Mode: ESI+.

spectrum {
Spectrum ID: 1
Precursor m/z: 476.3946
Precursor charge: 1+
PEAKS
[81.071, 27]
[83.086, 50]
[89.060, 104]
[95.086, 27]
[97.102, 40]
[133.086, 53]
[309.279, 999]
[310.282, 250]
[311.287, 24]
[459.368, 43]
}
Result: The ion is C26H54NO6+. Much of the strong signal is not assigned to this ion. Retention time: 362 s.

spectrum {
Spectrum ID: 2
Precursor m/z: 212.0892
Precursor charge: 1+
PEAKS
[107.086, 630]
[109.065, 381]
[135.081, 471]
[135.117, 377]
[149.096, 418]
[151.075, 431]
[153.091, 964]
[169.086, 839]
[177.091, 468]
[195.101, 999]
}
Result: No confident formula. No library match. Retention time: 88 s.

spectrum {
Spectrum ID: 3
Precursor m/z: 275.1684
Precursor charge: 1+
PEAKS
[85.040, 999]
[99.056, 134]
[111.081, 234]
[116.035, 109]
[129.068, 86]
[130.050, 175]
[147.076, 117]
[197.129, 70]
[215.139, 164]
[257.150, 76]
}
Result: Small ions: 111.081 C7H11O+. No confident formula. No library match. Retention time: 89 s.

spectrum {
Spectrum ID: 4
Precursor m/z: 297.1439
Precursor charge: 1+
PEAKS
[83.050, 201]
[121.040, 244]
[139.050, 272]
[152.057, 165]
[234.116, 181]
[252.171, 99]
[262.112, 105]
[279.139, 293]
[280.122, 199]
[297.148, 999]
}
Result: Small ions: 139.050 C6H7N2O2+, 83.050 C5H7O+. No confident formula. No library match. Retention time: 43 s.

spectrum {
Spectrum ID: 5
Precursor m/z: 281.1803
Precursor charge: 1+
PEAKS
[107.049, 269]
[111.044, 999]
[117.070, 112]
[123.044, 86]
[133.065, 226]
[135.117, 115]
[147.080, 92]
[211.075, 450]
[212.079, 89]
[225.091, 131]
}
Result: No confident formula. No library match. Retention time: 256 s.

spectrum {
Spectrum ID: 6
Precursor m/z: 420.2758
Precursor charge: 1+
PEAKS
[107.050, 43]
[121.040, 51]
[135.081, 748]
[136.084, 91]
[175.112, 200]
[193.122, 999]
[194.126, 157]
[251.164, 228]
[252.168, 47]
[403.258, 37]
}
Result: [M+NH4]+ of C24H34O5; best candidate, uncertain: CC(O)COc1ccc(C(C)(C)c2ccc(OCC(C)OCC(C)O)cc2)cc1. Retention time: 294 s.
Assigned peaks: m/z 107.050 C7H7O+ | m/z 135.081 C9H11O+ | m/z 175.112 C12H15O+ | m/z 193.122 C12H17O2+ | m/z 251.164 C15H23O3+
Structure candidates for C24H34O5 [M+NH4]+, most likely first: CC(O)COc1ccc(C(C)(C)c2ccc(OCC(C)OCC(C)O)cc2)cc1 0.70 | other 0.30

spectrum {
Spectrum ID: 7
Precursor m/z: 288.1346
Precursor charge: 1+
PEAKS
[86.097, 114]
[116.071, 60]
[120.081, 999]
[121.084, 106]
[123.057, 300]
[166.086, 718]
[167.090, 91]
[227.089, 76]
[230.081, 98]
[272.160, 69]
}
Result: Small ions: 120.081 C8H10N+, 116.071 C5H10NO2+, 86.097 C5H12N+. Possible markers: 120.081 (phenylalanine immonium). No confident formula. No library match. Retention time: 35 s.

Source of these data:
Listed for the study as a whole: Homo sapiens, environmental samples
Instrument: Orbitrap (Q-Exactive)
Preparation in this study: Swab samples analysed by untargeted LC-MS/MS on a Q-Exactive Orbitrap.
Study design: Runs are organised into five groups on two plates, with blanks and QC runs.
Run details: material: swab
Repository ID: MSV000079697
